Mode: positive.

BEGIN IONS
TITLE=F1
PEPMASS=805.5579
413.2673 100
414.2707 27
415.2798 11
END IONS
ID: [M+Na]+ of C48H78O8; a weak lead is CC(CCC(=O)O)C1CCC2C3C(O)CC4CC(OC(=O)CCC(C)C5CCC6C7C(O)CC8CC(O)CCC8(C)C7CC(O)C56C)CCC4(C)C3CCC12C or something close to it. This ion alone may not settle the call. Retention 367 s.
Peak formulas, by exact mass: 413.2673 C24H38NaO4+

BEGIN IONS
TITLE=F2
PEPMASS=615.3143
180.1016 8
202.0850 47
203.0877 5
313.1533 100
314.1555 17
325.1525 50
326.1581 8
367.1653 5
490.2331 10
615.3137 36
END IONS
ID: [M+Na]+ of C33H44N4O6; best candidate, uncertain: Urobilinogen, CCC1=C(C)C(Cc2[nH]c(Cc3[nH]c(CC4NC(=O)C(C)=C4CC)c(C)c3CCC(=O)O)c(CCC(=O)O)c2C)NC1=O. Likely class: Tetrapyrroles and derivatives. Retention 324 s.
Peak formulas, by exact mass: 202.0850 C10H13NNaO2+ | 615.3137 precursor
Candidates for C33H44N4O6 [M+Na]+, with the chance of each: 0.55 Urobilinogen, CCC1=C(C)C(Cc2[nH]c(Cc3[nH]c(CC4NC(=O)C(C)=C4CC)c(C)c3CCC(=O)O)c(CCC(=O)O)c2C)NC1=O | 0.16 CCC1=C(C)C(Cc2[nH]c(Cc3[nH]c(CC4NC(=O)C(CC)=C4C)c(C)c3CCC(=O)O)c(CCC(=O)O)c2C)NC1=O | 0.29 none of these

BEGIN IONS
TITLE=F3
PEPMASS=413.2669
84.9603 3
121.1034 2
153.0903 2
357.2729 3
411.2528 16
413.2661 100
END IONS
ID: C24H38NaO4+; most likely C24H38O4 as [M+Na]+. No structure assigned. Retention 335 s.

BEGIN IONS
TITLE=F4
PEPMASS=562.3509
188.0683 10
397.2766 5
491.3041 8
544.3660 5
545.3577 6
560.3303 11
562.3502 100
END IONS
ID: Composition C33H49NNaO5+; not identified further. Likely class: Steroids and steroid derivatives. This scan alone may not settle the call. Retention 384 s.
Peak formulas, by exact mass: 188.0683 C9H11NNaO2+ | 397.2766 C26H37O3+ | 562.3502 precursor

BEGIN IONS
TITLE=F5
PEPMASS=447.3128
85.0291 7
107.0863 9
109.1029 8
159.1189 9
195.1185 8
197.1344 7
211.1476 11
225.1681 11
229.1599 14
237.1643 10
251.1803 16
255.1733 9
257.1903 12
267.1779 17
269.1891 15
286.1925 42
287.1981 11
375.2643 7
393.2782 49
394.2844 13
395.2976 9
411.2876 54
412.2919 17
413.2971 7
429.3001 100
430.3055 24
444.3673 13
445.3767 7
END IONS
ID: Ion formula probably C27H43O5+. This ion alone may not settle the call. Retention 338 s.

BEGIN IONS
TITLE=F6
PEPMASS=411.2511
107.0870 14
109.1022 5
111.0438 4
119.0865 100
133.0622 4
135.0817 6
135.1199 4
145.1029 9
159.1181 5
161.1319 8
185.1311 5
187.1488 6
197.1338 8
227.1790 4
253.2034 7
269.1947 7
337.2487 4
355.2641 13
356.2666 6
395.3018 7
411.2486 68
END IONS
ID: Fragments with one fitting formula: 145.1029 C11H13+, 135.0817 C9H11O+, 119.0865 C9H11+, 109.1022 C8H13+, 107.0870 C8H11+. Retention 353 s.

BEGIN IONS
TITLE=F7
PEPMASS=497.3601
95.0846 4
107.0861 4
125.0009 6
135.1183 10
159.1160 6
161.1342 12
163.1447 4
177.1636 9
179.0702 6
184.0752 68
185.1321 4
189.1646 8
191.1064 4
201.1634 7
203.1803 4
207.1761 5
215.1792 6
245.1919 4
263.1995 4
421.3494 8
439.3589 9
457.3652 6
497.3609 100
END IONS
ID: Fragments with one fitting formula: 163.1447 C7H19N2O2+, 161.1342 C12H17+, 135.1183 C10H15+, 107.0861 C8H11+. Tentative formulas, best first: C30H50NaO4+, score 0.19. Retention 389 s.

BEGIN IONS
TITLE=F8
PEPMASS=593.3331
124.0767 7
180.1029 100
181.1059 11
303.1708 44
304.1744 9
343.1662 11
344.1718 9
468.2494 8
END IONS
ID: [M+H]+ of C33H44N4O6; best candidate, uncertain: Urobilinogen, CCC1=C(C)C(Cc2[nH]c(Cc3[nH]c(CC4NC(=O)C(C)=C4CC)c(C)c3CCC(=O)O)c(CCC(=O)O)c2C)NC1=O. Likely class: Tetrapyrroles and derivatives. Retention 325 s.
Peak formulas, by exact mass: 124.0767 C7H10NO+ | 180.1029 C10H14NO2+ | 303.1708 C17H23N2O3+ | 343.1662 C19H23N2O4+ | 468.2494 C26H34N3O5+
Candidates for C33H44N4O6 [M+H]+, with the chance of each: 0.69 Urobilinogen, CCC1=C(C)C(Cc2[nH]c(Cc3[nH]c(CC4NC(=O)C(C)=C4CC)c(C)c3CCC(=O)O)c(CCC(=O)O)c2C)NC1=O | 0.06 CCC1=C(C)C(Cc2[nH]c(Cc3[nH]c(CC4NC(=O)C(CC)=C4C)c(C)c3CCC(=O)O)c(CCC(=O)O)c2C)NC1=O | 0.25 none of these

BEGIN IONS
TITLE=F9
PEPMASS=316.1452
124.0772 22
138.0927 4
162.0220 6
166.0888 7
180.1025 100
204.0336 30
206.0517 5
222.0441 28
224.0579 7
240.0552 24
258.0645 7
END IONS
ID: Reads as calcium adduct ion (CaC13H26NO5+). Retention 323 s.

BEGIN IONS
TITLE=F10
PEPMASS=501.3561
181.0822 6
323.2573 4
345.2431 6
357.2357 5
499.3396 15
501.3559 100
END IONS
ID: Composition C29H50NaO5+; not identified further. This ion alone may not settle the call. Retention 435 s.

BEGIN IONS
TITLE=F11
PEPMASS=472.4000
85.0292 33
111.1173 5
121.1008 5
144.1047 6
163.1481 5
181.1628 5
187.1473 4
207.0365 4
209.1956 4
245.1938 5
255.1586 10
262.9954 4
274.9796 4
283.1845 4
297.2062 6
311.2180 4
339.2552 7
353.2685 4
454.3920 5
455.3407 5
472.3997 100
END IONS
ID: Ion formula probably C27H54NO5+. Retention 360 s.

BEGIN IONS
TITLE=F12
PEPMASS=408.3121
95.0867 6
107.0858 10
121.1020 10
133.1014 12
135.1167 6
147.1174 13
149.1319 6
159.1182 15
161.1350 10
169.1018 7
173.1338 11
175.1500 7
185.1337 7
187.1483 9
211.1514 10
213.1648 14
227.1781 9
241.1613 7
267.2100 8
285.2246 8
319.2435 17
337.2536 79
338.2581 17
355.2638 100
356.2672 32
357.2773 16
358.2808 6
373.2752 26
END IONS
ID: [M+NH4]+ of C24H38O4; a weak lead is 7alpha-hydroxy-3-oxo-5beta-cholan-24-oate, CC(CCC(=O)O)C1CCC2C3C(O)CC4CC(=O)CCC4(C)C3CCC12C or something close to it. Likely class: Steroids and steroid derivatives. Retention 368 s.
Peak formulas, by exact mass: 95.0867 C7H11+ | 107.0858 C8H11+ | 121.1020 C9H13+ | 133.1014 C10H13+ | 135.1167 C10H15+ | 147.1174 C11H15+ | 159.1182 C12H15+ | 169.1018 C13H13+ | 173.1338 C13H17+ | 175.1500 C13H19+ | 185.1337 C14H17+ | 187.1483 C14H19+ | 213.1648 C16H21+ | 319.2435 C24H31+ | 337.2536 C24H33O+ | 355.2638 C24H35O2+ | 373.2752 C24H37O3+
Candidates for C24H38O4 [M+NH4]+, with the chance of each: 0.40 7alpha-hydroxy-3-oxo-5beta-cholan-24-oate, CC(CCC(=O)O)C1CCC2C3C(O)CC4CC(=O)CCC4(C)C3CCC12C | 0.24 12alpha-hydroxy-3-oxo-5beta-cholan-24-oate, CC(CCC(=O)O)C1CCC2C3CCC4CC(=O)CCC4(C)C3CC(O)C12C | 0.06 3beta-Hydroxy-11-oxo-5beta-cholan-24-oic Acid, CC(CCC(=O)O)C1CCC2C3CCC4CC(O)CCC4(C)C3C(=O)CC12C | 0.05 CC(CCC(=O)O)C1CCC2C3CC(=O)C4CC(O)CCC4(C)C3CCC12C | 0.25 none of these

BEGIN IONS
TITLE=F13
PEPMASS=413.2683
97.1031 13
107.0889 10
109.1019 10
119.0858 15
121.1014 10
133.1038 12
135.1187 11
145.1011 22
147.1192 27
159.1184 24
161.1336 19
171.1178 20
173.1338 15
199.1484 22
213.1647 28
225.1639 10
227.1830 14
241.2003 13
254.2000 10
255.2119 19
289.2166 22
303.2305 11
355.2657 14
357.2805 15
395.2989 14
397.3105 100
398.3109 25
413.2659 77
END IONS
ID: C24H38NaO4+; most likely C24H38O4 as [M+Na]+. No structure assigned. Likely class: Steroids and steroid derivatives. Retention 370 s.
Peak formulas, by exact mass: 109.1019 C8H13+ | 119.0858 C9H11+ | 121.1014 C9H13+ | 145.1011 C11H13+ | 159.1184 C12H15+ | 161.1336 C12H17+ | 171.1178 C13H15+ | 173.1338 C13H17+ | 199.1484 C15H19+ | 213.1647 C16H21+ | 255.2119 C19H27+ | 303.2305 C18H32NaO2+ | 355.2657 C24H35O2+ | 413.2659 precursor
Candidates for C24H38O4 [M+Na]+, with the chance of each: 0.29 Apocholic acid, CC(CCC(=O)O)C1CCC2=C3CCC4CC(O)CCC4(C)C3CC(O)C21C | 0.05 7alpha,12alpha-Dihydroxy-5beta-chol-2-en-24-oic Acid, CC(CCC(=O)O)C1CCC2C3C(O)CC4CC=CCC4(C)C3CC(O)C12C | 0.66 none of these

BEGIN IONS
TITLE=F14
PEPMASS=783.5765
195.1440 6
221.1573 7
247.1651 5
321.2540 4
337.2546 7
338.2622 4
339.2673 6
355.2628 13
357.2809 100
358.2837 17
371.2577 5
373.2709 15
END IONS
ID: [M+H]+ of C48H78O8; a weak lead is CC(CCC(=O)O)C1CCC2C3C(O)CC4CC(OC(=O)CCC(C)C5CCC6C7C(O)CC8CC(O)CCC8(C)C7CC(O)C56C)CCC4(C)C3CCC12C or something close to it. Retention 371 s.
Peak formulas, by exact mass: 337.2546 C24H33O+ | 355.2628 C24H35O2+ | 357.2809 C24H37O2+ | 371.2577 C24H35O3+
Candidates for C48H78O8 [M+H]+, with the chance of each: 0.38 CC(CCC(=O)O)C1CCC2C3C(O)CC4CC(OC(=O)CCC(C)C5CCC6C7C(O)CC8CC(O)CCC8(C)C7CC(O)C56C)CCC4(C)C3CCC12C | 0.10 CC(CCC(=O)OC1CCC2(C)C(C1)CC(O)C1C2CC(O)C2(C)C(C(C)CCC(=O)O)CCC12)C1CCC2C3CCC4CC(O)CCC4(C)C3CC(O)C12C | 0.07 CC(CCC(=O)OC1CCC2(C)C(C1)CC(O)C1C2CC(O)C2(C)C(C(C)CCC(=O)O)CCC12)C1CCC2C3C(O)CC4CC(O)CCC4(C)C3CCC12C | 0.45 none of these

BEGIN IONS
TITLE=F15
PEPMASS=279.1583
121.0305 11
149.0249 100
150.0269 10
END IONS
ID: C16H23O4+; most likely C16H22O4 as [M+H]+. No structure assigned. Likely class: Benzene and substituted derivatives. Retention 422 s.
Peak formulas, by exact mass: 149.0249 C8H5O3+
Candidates for C16H22O4 [M+H]+, with the chance of each: 0.30 Octyl hydrogen phthalate, CCCCCCCCOC(=O)c1ccccc1C(=O)O | 0.13 Dibutyl phthalate, CCCCOC(=O)c1ccccc1C(=O)OCCCC | 0.06 Diisobutyl phthalate, CC(C)COC(=O)c1ccccc1C(=O)OCC(C)C | 0.51 none of these

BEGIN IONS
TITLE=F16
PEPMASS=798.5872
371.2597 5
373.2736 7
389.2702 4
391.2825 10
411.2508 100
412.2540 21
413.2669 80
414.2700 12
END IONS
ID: Ion formula probably C48H80NO8+. This ion alone may not settle the call. Retention 348 s.

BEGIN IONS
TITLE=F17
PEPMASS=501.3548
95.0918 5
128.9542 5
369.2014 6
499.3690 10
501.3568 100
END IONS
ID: Composition C29H50NaO5+; not identified further. This ion alone may not settle the call. Retention 406 s.

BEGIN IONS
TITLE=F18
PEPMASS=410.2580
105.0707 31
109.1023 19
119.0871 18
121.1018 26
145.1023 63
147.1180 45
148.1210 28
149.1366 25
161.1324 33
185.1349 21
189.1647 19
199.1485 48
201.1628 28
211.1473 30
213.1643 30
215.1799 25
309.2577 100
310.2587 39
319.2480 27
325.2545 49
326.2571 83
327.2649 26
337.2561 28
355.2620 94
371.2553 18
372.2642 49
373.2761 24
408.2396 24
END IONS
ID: Fragments with one fitting formula: 147.1180 C11H15+, 145.1023 C11H13+, 121.1018 C9H13+, 119.0871 C9H11+, 109.1023 C8H13+, 105.0707 C8H9+. Retention 348 s.

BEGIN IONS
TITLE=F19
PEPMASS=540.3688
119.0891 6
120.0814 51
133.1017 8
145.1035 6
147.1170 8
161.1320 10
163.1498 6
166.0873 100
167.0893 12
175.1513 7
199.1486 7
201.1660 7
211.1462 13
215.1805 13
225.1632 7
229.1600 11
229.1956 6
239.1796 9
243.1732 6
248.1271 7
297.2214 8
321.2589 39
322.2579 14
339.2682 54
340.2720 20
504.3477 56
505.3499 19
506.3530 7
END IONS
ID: [M+H]+ of C33H49NO5, probably Phe-DCA, CC(CCC(=O)NC(Cc1ccccc1)C(=O)O)C1CCC2C3CCC4CC(O)CCC4(C)C3CC(O)C12C. Likely class: Steroids and steroid derivatives. Retention 383 s.
Peak formulas, by exact mass: 120.0814 C8H10N+ phenylalanine immonium | 133.1017 C10H13+ | 147.1170 C11H15+ | 163.1498 C12H19+ | 166.0873 C9H12NO2+ from *NC(Cc1ccccc1)C(=O)O | 199.1486 C15H19+ | 201.1660 C15H21+ | 215.1805 C16H23+ | 229.1600 C16H21O+ | 229.1956 C17H25+ | 239.1796 C18H23+ | 297.2214 C21H29O+ | 321.2589 C24H33+ | 339.2682 C24H35O+ | 504.3477 C33H46NO3+
Candidates for C33H49NO5 [M+H]+, with the chance of each: 0.72 Phe-DCA, CC(CCC(=O)NC(Cc1ccccc1)C(=O)O)C1CCC2C3CCC4CC(O)CCC4(C)C3CC(O)C12C | 0.04 Phenylalanine conjugated chenodeoxycholic acid, CC(CCC(=O)NC(Cc1ccccc1)C(=O)O)C1CCC2C3C(O)CC4CC(O)CCC4(C)C3CCC12C | 0.24 none of these

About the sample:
Sample origin: Acinonyx jubatus
MS platform: maXis
Health: healthy
Treatment: diet change to new meat diet
Time: DAY 17
Method: C18 positive ESI maXis
Material: feces
Dataset: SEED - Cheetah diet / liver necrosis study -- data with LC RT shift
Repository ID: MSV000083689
